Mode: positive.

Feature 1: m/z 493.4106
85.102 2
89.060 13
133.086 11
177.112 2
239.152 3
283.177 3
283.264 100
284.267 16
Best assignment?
Ion formula C27H57O7+; adduct and structure open. This scan alone may not settle the call. Much of the strong signal is not assigned to this ion. tR 6.3 min.

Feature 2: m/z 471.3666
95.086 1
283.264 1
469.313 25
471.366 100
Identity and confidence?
Ion formula C25H52NaO6+; adduct and structure open. Another ion of the same compound would help confirm this. tR 6.3 min.

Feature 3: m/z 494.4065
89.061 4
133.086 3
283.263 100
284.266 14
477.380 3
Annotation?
Ion formula C26H56NO7+; adduct and structure open. Much of the strong signal is not assigned to this ion. tR 6.3 min.

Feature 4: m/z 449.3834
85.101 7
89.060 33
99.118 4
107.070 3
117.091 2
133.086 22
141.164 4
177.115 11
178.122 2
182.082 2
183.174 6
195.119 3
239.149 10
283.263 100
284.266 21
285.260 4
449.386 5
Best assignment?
Ion formula C25H53O6+; adduct and structure open. Much of the strong signal is not assigned to this ion. tR 6.3 min.

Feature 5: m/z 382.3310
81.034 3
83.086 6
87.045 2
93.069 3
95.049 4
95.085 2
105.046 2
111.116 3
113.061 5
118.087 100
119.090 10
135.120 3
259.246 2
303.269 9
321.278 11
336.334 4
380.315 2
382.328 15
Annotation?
A weak lead: FA 18:1 amide of norvaline, C23H43NO3, [M+H]+. (p = 0.52). tR 6.3 min.
Peak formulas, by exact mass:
  m/z 83.086 C6H11+
  m/z 95.049 C6H7O+
  m/z 113.061 C6H9O2+
  m/z 118.087 C5H12NO2+
  m/z 303.269 C21H35O+ (C2H9NO2 lost)
  m/z 321.278 C21H37O2+ (C2H7NO lost)

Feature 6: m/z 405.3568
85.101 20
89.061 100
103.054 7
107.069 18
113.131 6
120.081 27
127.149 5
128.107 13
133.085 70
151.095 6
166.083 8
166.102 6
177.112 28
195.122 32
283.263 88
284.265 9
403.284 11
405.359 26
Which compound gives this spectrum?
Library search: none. No formula scored well. By mass alone: 127.149 C9H19+, 120.081 C8H10N+, 89.061 C4H9O2+, 85.101 C6H13+. Often a marker: 120.081 (phenylalanine immonium), 89.061 (polyethylene glycol unit); isomers are possible. tR 6.4 min.

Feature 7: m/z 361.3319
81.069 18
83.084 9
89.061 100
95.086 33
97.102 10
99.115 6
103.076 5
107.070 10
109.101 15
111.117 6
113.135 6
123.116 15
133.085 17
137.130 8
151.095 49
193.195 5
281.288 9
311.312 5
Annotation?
Likely formula C21H44O4 ([M+H]+, ion C21H45O4+). (p = 0.86). tR 6.5 min.
Chance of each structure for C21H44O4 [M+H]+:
  2-[2-(2-pentadecoxyethoxy)ethoxy]ethanol, CCCCCCCCCCCCCCCOCCOCCOCCO: 0.45
  2-[2-[2-(3,7,11-trimethyldodecoxy)ethoxy]ethoxy]ethanol, CC(C)CCCC(C)CCCC(C)CCOCCOCCOCCO: 0.04
  CC(C)CCCCCCCCCCCCOCCOCCOCCO (in silico): 0.03
  other: 0.48
Peak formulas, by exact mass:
  m/z 81.069 C6H9+
  m/z 95.086 C7H11+
  m/z 97.102 C7H13+
  m/z 103.076 C5H11O2+
  m/z 107.070 C4H11O3+
  m/z 109.101 C8H13+
  m/z 111.117 C8H15+
  m/z 193.195 C14H25+ (C7H20O4 lost)

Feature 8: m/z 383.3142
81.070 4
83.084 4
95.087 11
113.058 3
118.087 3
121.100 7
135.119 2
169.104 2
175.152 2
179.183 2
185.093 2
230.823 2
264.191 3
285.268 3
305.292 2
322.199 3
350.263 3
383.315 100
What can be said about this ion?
Ion formula C21H44NaO4+; adduct and structure open. Another ion of the same compound would help confirm this. tR 6.5 min.

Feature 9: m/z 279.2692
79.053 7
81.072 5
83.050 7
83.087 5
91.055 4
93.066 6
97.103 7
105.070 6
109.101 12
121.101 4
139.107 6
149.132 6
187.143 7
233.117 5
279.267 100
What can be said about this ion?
Tentative composition C19H35O+. tR 6.5 min.

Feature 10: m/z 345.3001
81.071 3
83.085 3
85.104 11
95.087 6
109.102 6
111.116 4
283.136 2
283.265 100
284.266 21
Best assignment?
[M+H]+ of C20H40O4; probably 2-(2-hydroxyethoxy)ethyl hexadecanoate, CCCCCCCCCCCCCCCC(=O)OCCOCCO or a near isomer. Likely class: Fatty Acyls. (p = 0.75). tR 6.5 min.
Chance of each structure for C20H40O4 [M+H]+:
  2-(2-hydroxyethoxy)ethyl hexadecanoate, CCCCCCCCCCCCCCCC(=O)OCCOCCO: 0.75
  other: 0.25
Peak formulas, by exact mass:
  m/z 95.087 C7H11+
  m/z 109.102 C8H13+
  m/z 283.265 C18H35O2+ (C2H6O2 lost)

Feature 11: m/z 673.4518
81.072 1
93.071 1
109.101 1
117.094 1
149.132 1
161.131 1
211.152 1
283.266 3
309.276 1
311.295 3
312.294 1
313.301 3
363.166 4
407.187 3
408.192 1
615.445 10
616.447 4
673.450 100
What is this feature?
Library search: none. No formula scored well. By mass alone: 93.071 C7H9+. tR 6.7 min.

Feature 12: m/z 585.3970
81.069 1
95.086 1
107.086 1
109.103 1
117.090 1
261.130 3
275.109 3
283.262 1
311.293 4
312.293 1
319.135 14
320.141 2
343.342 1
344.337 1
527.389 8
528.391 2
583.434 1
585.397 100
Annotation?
Ion formula C30H58NaO9+; adduct and structure open. tR 6.9 min.

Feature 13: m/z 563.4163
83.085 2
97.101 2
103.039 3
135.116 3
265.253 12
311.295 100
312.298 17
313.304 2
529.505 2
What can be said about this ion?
[M+H]+ of C30H58O9; a weak lead is CCCCCCCCCCCCCCCCCC(=O)OCCOCCOCCOCCOCCOCC(=O)O or something close to it. Likely class: Carboxylic acids and derivatives. (p = 0.69). tR 6.9 min.
Chance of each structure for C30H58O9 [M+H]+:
  CCCCCCCCCCCCCCCCCC(=O)OCCOCCOCCOCCOCCOCC(=O)O: 0.69
  other: 0.31
Peak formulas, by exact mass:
  m/z 265.253 C18H33O+
  m/z 311.295 C20H39O2+

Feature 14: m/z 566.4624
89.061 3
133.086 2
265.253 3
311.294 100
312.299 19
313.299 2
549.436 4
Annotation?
[M+NH4]+ of C30H60O8; probably CCCCCCCCCCCCCCCCCC(=O)OCCOCCOCCOCCOCCOCCO or a near isomer. Likely class: Fatty Acyls. (p = 0.72). tR 6.9 min.
Chance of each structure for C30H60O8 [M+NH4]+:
  CCCCCCCCCCCCCCCCCC(=O)OCCOCCOCCOCCOCCOCCO: 0.72
  other: 0.28
Peak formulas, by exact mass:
  m/z 311.294 C20H39O2+

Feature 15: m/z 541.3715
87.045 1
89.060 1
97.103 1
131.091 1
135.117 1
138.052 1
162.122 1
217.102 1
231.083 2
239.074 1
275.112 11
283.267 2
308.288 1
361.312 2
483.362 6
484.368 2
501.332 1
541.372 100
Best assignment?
Tentative composition C28H54NaO8+. tR 6.9 min.

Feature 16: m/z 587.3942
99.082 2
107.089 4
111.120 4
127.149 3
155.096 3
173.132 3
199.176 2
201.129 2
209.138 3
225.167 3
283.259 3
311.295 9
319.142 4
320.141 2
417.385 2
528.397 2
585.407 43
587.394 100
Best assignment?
Tentative composition C30H60KO8+. Another ion of the same compound would help confirm this. tR 7.0 min.

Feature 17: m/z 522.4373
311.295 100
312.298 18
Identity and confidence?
Ion formula C28H60NO7+; adduct and structure open. Much of the strong signal is not assigned to this ion. tR 7.0 min.

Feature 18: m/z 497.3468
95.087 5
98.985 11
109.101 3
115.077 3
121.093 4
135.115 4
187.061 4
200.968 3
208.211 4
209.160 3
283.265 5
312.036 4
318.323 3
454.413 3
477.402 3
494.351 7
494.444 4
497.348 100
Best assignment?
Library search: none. No formula scored well. By mass alone: 115.077 C6H11O2+, 109.101 C8H13+. tR 7.0 min.

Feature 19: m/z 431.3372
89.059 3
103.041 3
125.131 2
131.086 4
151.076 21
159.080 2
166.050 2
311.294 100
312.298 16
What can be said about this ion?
[M+H]+ of C24H46O6; a weak lead is Sorbitan stearate, CCCCCCCCCCCCCCCCCC(=O)OCC(O)C1OCC(O)C1O or something close to it. (p = 0.62). tR 7.0 min.
Chance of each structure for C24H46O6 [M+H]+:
  Sorbitan stearate, CCCCCCCCCCCCCCCCCC(=O)OCC(O)C1OCC(O)C1O: 0.62
  other: 0.38
Peak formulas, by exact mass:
  m/z 151.076 C9H11O2+
  m/z 311.294 C20H39O2+ (C4H8O4 lost)

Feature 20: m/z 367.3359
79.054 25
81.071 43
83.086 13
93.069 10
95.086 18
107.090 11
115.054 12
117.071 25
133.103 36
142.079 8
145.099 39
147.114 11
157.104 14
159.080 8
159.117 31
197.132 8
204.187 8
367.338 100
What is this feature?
[M+H-2H2O]+ of C27H46O2; a weak lead is cholest-5-ene-3beta,24-diol, CC(C)C(O)CCC(C)C1CCC2C3CC=C4CC(O)CCC4(C)C3CCC12C or something close to it. tR 7.0 min.

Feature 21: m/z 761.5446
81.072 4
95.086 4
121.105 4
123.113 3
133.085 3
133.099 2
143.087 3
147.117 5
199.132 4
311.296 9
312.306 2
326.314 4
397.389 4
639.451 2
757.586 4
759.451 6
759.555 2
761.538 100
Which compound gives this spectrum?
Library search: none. No formula scored well. By mass alone: 147.117 C11H15+, 95.086 C7H11+. tR 7.1 min.

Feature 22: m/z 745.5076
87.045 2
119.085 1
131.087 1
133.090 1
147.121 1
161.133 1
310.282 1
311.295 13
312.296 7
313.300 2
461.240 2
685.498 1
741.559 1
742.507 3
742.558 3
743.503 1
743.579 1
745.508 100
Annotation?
[M+Na]+ of C38H74O12; a weak lead is CCCCCCCCCCCCCCCCCC(=O)OCCOCCOCCOCCOCCOCCOCCOCCOCCOC(C)=O or something close to it. (p = 0.58). tR 7.1 min.
Chance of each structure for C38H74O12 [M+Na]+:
  CCCCCCCCCCCCCCCCCC(=O)OCCOCCOCCOCCOCCOCCOCCOCCOCCOC(C)=O: 0.58
  CCCCCCCCCCCCCCCCCC(=O)OCCOCCOCCOCCOCCOCCOCCOCCOCCC(=O)OC: 0.03
  other: 0.39
Peak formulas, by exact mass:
  m/z 87.045 C4H7O2+
  m/z 119.085 C9H11+
  m/z 161.133 C12H17+
  m/z 311.295 C20H39O2+
  m/z 461.240 C20H38NaO10+
  m/z 745.508 precursor

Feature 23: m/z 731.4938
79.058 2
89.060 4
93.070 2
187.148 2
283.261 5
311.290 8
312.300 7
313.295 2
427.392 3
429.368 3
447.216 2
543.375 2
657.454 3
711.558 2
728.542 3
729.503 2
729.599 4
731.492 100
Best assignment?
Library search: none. No formula scored well. By mass alone: 93.070 C7H9+, 89.060 C4H9O2+. Often a marker: 89.060 (polyethylene glycol unit); isomers are possible. tR 7.1 min.

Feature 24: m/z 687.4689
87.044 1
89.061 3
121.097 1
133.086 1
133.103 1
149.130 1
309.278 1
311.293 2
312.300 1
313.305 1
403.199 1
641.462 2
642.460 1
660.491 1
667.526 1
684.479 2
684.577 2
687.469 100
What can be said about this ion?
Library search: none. No formula scored well. Mass differences fit CH2O2 to 641.462. By mass alone: 121.097 C4H13N2O2+, 87.044 C4H7O2+. tR 7.1 min.

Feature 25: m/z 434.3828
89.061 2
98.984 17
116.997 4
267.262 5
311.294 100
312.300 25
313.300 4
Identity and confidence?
Ion formula C24H52NO5+; adduct and structure open. Much of the strong signal is not assigned to this ion. tR 7.2 min.

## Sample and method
Source: Homo sapiens
Acquired on: maXis
Preparation in this study: Fecal extracts analysed by untargeted LC-MS/MS on a Bruker maXis qTOF mass spectrometer.
This injection: method: maXis qTOF LC-MS/MS; plant types per week: fewer than 5; material: feces
Dataset: Feature-Based Molecular Networking Workshop - American Gut subset with metadata for plant consumption
